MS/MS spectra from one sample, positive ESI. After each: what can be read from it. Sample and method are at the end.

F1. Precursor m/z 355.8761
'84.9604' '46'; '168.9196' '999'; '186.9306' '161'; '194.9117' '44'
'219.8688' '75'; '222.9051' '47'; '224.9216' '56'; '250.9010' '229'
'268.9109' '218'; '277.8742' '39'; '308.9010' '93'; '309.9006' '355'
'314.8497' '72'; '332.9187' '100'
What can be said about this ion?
Reads as inorganic or metal-containing ion. Estimated probability 0.80. Retention 13.2 min.

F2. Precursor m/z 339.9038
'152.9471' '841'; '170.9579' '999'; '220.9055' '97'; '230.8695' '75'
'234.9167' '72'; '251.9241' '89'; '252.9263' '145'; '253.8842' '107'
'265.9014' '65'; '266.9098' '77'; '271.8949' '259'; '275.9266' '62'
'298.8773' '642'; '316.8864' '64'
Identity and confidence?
Reads as inorganic or metal-containing ion. Estimated probability 0.80. Retention 13.2 min.

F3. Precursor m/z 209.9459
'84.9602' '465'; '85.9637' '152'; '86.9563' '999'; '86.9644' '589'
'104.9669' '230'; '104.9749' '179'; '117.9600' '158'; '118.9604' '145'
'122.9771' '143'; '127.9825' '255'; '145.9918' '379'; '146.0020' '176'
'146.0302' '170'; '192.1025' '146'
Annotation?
Reads as inorganic or metal-containing ion. Estimated probability 0.80. Retention 13.2 min.

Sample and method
Mass spectrometer: Q Exactive
Run details: method: positive mode; run type: blank
Data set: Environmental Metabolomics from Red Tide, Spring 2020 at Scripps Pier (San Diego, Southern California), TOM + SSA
